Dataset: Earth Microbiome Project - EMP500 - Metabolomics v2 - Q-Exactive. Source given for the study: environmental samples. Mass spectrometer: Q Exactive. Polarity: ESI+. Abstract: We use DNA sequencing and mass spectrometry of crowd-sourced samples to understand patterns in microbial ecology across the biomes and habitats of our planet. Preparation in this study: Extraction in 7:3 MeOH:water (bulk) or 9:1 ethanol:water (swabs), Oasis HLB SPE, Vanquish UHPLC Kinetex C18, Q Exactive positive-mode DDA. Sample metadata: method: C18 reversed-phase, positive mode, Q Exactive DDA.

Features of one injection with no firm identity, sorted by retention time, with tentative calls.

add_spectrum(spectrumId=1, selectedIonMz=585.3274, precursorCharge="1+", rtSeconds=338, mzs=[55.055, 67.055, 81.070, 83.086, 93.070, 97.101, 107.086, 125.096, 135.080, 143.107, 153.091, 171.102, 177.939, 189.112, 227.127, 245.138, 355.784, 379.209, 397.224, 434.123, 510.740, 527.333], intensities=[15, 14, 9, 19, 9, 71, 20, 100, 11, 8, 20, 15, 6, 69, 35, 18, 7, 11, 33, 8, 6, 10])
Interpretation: Ion formula probably C30H49O11+.
Peak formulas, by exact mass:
  55.055 C4H7+
  67.055 C5H7+
  81.070 C6H9+
  83.086 C6H11+
  93.070 C7H9+
  97.101 C7H13+
  107.086 C8H11+
  125.096 C8H13O+
  135.080 C9H11O+
  143.107 C8H15O2+
  153.091 C9H13O2+
  171.102 C9H15O3+
  189.112 C9H17O4+
  227.127 C12H19O4+
  245.138 C12H21O5+

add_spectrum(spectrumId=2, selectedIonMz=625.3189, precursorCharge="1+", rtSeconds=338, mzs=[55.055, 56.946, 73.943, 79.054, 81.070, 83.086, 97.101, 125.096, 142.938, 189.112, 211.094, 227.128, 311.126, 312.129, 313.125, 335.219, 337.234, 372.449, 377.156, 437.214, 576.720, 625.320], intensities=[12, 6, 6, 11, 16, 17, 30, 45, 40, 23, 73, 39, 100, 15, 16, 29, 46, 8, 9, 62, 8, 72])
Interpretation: Ion formula probably C30H50NaO12+.
Peak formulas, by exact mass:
  55.055 C4H7+
  79.054 C6H7+
  81.070 C6H9+
  83.086 C6H11+
  97.101 C7H13+
  125.096 C8H13O+
  189.112 C9H17O4+
  211.094 C9H16NaO4+
  227.128 C12H19O4+
  313.125 C13H22NaO7+
  335.219 C18H32NaO4+
  337.234 C18H34NaO4+
  377.156 C18H26NaO7+
  437.214 C21H34NaO8+
  625.320 precursor

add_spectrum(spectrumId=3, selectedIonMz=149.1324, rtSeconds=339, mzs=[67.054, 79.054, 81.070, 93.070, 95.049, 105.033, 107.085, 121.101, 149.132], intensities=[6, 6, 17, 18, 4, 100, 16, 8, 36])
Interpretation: Composition C11H17+; not identified further.

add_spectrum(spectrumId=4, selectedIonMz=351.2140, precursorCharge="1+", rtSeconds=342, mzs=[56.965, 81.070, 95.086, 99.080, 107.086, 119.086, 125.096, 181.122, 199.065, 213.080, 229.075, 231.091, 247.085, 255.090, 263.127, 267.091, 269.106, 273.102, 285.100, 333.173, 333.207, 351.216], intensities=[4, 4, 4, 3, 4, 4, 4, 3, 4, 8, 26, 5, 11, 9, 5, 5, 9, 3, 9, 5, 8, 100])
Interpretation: Ion formula probably C18H32NaO5+. The call may need more than this one scan.

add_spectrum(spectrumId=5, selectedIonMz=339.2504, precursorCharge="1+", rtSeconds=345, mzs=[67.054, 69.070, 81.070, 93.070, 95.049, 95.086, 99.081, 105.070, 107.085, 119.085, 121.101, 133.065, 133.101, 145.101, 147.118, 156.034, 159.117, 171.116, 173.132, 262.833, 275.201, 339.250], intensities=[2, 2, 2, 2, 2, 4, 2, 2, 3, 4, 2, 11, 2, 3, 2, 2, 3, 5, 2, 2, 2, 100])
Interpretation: By mass alone: 133.101 C10H13+, 121.101 C9H13+, 119.085 C9H11+, 107.085 C8H11+, 105.070 C8H9+, 99.081 C6H11O+, 95.086 C7H11+, 95.049 C6H7O+, 93.070 C7H9+, 81.070 C6H9+, 69.070 C5H9+, 67.054 C5H7+. Formula candidates: C18H36NaO4+ (score 0.10, explains 84%).

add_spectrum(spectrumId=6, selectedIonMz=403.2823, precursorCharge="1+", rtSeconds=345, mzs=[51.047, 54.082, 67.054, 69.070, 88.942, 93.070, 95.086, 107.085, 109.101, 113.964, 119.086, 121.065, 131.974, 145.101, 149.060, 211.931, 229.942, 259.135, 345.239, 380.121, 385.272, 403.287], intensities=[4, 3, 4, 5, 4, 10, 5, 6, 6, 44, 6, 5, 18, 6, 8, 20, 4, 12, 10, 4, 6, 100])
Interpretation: Losses from the precursor: H2O to 385.272. By mass alone: 145.101 C11H13+, 121.065 C8H9O+, 109.101 C8H13+, 107.085 C8H11+, 95.086 C7H11+, 93.070 C7H9+, 69.070 C5H9+, 67.054 C5H7+.

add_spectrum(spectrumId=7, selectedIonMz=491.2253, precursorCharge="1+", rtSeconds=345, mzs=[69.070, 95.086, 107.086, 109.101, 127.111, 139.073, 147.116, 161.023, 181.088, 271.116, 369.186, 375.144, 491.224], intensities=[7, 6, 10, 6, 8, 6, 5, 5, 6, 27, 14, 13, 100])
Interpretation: Composition C24H36NaO9+; not identified further. A better scan would help confirm this.

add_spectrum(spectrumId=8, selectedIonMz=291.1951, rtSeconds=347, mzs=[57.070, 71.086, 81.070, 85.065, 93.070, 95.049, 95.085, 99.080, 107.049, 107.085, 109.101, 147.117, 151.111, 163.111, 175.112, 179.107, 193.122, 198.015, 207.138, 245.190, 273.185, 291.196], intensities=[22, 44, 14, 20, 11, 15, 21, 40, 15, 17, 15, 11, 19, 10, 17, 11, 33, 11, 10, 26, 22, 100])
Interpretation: Tentatively the lipid FA 18:4;O2 (C18H28O4, [M+H-H2O]+).
Peak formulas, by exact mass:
  57.070 C4H9+
  71.086 C5H11+
  81.070 C6H9+
  85.065 C5H9O+
  93.070 C7H9+
  95.049 C6H7O+
  95.085 C7H11+
  99.080 C6H11O+
  107.049 C7H7O+
  107.085 C8H11+
  109.101 C8H13+
  147.117 C11H15+
  151.111 C10H15O+
  163.111 C11H15O+
  175.112 C12H15O+
  179.107 C11H15O2+
  193.122 C12H17O2+ (C6H10O lost)
  207.138 C13H19O2+ (C5H8O lost)
  245.190 C17H25O+ (CH2O2 lost)
  273.185 C18H25O2+ (H2O lost)
  291.196 precursor

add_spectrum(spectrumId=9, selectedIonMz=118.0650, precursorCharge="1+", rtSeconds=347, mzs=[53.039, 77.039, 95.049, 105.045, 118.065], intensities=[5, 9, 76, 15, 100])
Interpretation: Ion formula probably C8H8N+.

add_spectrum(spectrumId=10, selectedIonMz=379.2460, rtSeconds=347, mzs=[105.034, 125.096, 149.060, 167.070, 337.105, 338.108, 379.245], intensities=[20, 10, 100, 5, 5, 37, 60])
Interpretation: Ion C20H36NaO5+, likely [M+Na]+ of C20H36O5; structure open. A better scan would help confirm this.
Peak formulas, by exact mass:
  105.034 C7H5O+
  125.096 C8H13O+
  149.060 C9H9O2+
  167.070 C9H11O3+
  379.245 precursor

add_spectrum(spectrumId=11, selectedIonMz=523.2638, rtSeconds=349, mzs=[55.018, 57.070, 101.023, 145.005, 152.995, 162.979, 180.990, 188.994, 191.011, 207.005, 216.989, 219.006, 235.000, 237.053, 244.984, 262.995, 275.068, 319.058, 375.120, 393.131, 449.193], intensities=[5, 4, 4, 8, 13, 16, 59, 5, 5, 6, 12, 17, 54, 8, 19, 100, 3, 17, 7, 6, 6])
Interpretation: Ion formula probably C24H44O10P+.
Chance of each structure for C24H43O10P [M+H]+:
  0.22 CCCCOC(=O)CC(C(=O)OCCCC)P(=O)(O)C(CC(=O)OCCCC)C(=O)OCCCC (in silico)
  0.78 something else
Peak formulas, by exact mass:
  55.018 C3H3O+
  145.005 C5H6O3P+
  152.995 C3H6O5P+
  162.979 C4H4O5P+
  180.990 C4H6O6P+
  188.994 C6H6O5P+
  191.011 C6H8O5P+
  207.005 C6H8O6P+
  216.989 C7H6O6P+
  219.006 C7H8O6P+
  235.000 C7H8O7P+
  237.053 C8H14O6P+
  244.984 C8H6O7P+
  262.995 C8H8O8P+
  393.131 C16H26O9P+
  449.193 C20H34O9P+ (C4H10O lost)

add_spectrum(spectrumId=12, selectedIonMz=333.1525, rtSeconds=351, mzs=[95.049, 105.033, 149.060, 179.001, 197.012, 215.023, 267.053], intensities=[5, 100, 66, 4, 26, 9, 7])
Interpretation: Ion formula probably C18H22NO5+. The selected precursor is its M+1 isotope peak.

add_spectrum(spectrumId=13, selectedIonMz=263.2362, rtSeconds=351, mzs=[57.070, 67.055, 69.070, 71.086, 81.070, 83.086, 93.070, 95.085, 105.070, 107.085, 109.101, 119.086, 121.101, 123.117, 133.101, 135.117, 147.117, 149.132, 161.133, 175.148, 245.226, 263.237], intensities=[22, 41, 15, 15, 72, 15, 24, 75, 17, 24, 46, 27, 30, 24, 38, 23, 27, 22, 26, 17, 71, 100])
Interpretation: Composition C18H31O+; not identified further. Class: Fatty Acyls.
Peak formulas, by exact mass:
  57.070 C4H9+
  67.055 C5H7+
  69.070 C5H9+
  71.086 C5H11+
  81.070 C6H9+
  83.086 C6H11+
  93.070 C7H9+
  95.085 C7H11+
  105.070 C8H9+
  107.085 C8H11+
  109.101 C8H13+
  119.086 C9H11+
  121.101 C9H13+
  123.117 C9H15+
  133.101 C10H13+
  135.117 C10H15+
  147.117 C11H15+
  149.132 C11H17+
  161.133 C12H17+
  175.148 C13H19+ (C5H12O lost)
  245.226 C18H29+ (H2O lost)
  263.237 precursor

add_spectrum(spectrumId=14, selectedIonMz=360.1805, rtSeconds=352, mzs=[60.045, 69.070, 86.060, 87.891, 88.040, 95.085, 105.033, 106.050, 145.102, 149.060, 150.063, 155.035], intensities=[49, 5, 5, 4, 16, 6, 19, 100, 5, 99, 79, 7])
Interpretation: By mass alone: 106.050 C3H8NO3+, 95.085 C7H11+, 88.040 C3H6NO2+, 86.060 C4H8NO+, 69.070 C5H9+, 60.045 C2H6NO+.

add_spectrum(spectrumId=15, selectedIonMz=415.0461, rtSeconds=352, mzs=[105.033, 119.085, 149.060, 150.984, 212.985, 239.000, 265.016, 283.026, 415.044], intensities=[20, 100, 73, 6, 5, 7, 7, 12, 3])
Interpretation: By mass alone: 119.085 C9H11+. Formula candidates: C18H16NaO8S+ (score 0.13, explains 93%).

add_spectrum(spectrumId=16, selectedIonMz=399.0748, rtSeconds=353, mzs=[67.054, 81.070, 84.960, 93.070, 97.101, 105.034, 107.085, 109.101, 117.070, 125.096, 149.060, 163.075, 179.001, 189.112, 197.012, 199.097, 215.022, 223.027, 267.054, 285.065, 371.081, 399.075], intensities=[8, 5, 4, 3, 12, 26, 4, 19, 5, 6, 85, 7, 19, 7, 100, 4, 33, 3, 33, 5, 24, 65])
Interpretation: Losses from the precursor: CO to 371.081. By mass alone: 125.096 C8H13O+, 117.070 C9H9+, 109.101 C8H13+, 97.101 C7H13+, 81.070 C6H9+, 67.054 C5H7+. Formula candidates: C22H17NaO4P+ (score 0.09, explains 97%).

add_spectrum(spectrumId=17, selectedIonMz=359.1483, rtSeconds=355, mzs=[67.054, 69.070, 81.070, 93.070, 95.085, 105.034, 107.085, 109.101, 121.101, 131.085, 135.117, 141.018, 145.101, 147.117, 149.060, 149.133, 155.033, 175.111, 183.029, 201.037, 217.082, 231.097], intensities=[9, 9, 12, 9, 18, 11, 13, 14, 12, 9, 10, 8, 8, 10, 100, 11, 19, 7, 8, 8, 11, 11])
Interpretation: Ion C20H23O6+, likely [M+H]+ of C20H22O6; structure open.
Chance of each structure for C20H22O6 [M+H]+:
  0.47 Triptonide, CC(C)C12OC1C1OC13C1(C)CCC4=C(COC4=O)C1CC1OC13C2=O
  0.09 CC(C)C12OC1C13OC1CC1C4=C(CCC1(C)C31OC1C2=O)C(=O)OC4
  0.05 CC(C)C12OC1C1OC13C1(C)CCC4=C(COC4=O)C1=CC1OC13C2O
  0.39 something else
Peak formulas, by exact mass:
  67.054 C5H7+
  69.070 C5H9+
  81.070 C6H9+
  93.070 C7H9+
  95.085 C7H11+
  105.034 C7H5O+
  107.085 C8H11+
  109.101 C8H13+
  121.101 C9H13+
  131.085 C10H11+
  135.117 C10H15+
  141.018 C6H5O4+
  145.101 C11H13+
  147.117 C11H15+
  149.060 C9H9O2+
  149.133 C11H17+
  155.033 C7H7O4+
  175.111 C12H15O+
  183.029 C8H7O5+

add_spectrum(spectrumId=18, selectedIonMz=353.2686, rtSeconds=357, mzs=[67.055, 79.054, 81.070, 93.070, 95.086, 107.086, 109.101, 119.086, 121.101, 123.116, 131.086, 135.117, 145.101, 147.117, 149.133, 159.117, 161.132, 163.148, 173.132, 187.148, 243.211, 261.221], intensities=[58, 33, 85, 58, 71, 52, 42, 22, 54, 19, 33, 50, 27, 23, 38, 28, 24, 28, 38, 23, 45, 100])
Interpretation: Tentatively the lipid MG 18:3 (C21H36O4, [M+H]+).
Peak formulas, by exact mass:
  67.055 C5H7+
  79.054 C6H7+
  81.070 C6H9+
  93.070 C7H9+
  95.086 C7H11+
  107.086 C8H11+
  109.101 C8H13+
  119.086 C9H11+
  121.101 C9H13+
  123.116 C9H15+
  131.086 C10H11+
  135.117 C10H15+
  145.101 C11H13+
  147.117 C11H15+
  149.133 C11H17+
  159.117 C12H15+
  161.132 C12H17+
  163.148 C12H19+
  173.132 C13H17+
  187.148 C14H19+
  243.211 C18H27+
  261.221 C18H29O+ (C3H8O3 lost)

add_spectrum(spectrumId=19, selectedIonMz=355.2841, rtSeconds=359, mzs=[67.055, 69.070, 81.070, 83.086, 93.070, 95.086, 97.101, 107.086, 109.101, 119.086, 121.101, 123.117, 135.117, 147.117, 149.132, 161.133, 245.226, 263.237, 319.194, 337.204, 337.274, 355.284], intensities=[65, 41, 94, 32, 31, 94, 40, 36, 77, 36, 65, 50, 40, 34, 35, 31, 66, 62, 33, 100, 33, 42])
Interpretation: Composition C21H39O4+; not identified further. A better scan would help confirm this.
Peak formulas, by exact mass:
  67.055 C5H7+
  69.070 C5H9+
  81.070 C6H9+
  83.086 C6H11+
  93.070 C7H9+
  95.086 C7H11+
  97.101 C7H13+
  107.086 C8H11+
  109.101 C8H13+
  119.086 C9H11+
  121.101 C9H13+
  123.117 C9H15+
  135.117 C10H15+
  147.117 C11H15+
  149.132 C11H17+
  161.133 C12H17+
  245.226 C18H29+
  263.237 C18H31O+ (C3H8O3 lost)
  337.274 C21H37O3+ (H2O lost)
  355.284 precursor

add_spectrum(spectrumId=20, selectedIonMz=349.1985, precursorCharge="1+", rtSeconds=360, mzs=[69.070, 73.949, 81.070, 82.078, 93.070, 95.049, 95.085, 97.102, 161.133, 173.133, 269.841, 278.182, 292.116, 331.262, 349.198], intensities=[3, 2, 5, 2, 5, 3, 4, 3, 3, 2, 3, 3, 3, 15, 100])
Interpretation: Ion formula probably C18H30NaO5+. A better scan would help confirm this.
Peak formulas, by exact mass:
  69.070 C5H9+
  81.070 C6H9+
  93.070 C7H9+
  95.049 C6H7O+
  95.085 C7H11+
  97.102 C7H13+
  161.133 C12H17+
  173.133 C13H17+
  349.198 precursor

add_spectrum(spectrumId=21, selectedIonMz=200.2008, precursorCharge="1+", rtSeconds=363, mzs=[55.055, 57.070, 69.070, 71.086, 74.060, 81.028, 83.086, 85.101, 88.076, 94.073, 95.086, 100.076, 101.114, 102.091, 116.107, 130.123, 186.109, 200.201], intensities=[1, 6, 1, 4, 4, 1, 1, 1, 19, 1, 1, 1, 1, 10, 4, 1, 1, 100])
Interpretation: [M+H]+ of C12H25NO; probably Dodecanamide, CCCCCCCCCCCC(N)=O or a near isomer. Class: Fatty Acyls.
Chance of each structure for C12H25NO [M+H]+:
  0.76 Dodecanamide, CCCCCCCCCCCC(N)=O
  0.24 something else
Peak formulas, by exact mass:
  55.055 C4H7+
  57.070 C4H9+
  69.070 C5H9+
  71.086 C5H11+
  74.060 C3H8NO+
  83.086 C6H11+
  85.101 C6H13+
  88.076 C4H10NO+
  95.086 C7H11+
  100.076 C5H10NO+
  102.091 C5H12NO+ (C7H14 lost)
  116.107 C6H14NO+ (C6H12 lost)
  130.123 C7H16NO+ (C5H10 lost)
  200.201 precursor

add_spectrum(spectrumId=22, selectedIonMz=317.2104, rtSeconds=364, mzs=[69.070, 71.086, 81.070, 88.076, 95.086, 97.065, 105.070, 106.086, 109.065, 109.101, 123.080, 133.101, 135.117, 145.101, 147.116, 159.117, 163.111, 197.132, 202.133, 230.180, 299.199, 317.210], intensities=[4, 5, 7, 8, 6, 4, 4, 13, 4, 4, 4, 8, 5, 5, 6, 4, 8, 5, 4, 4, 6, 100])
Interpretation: Composition C20H29O3+; not identified further. Class: Prenol lipids.
Peak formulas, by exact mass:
  69.070 C5H9+
  71.086 C5H11+
  81.070 C6H9+
  95.086 C7H11+
  97.065 C6H9O+
  105.070 C8H9+
  109.065 C7H9O+
  109.101 C8H13+
  123.080 C8H11O+
  133.101 C10H13+
  135.117 C10H15+
  145.101 C11H13+
  147.116 C11H15+
  159.117 C12H15+
  163.111 C11H15O+
  197.132 C15H17+
  317.210 precursor
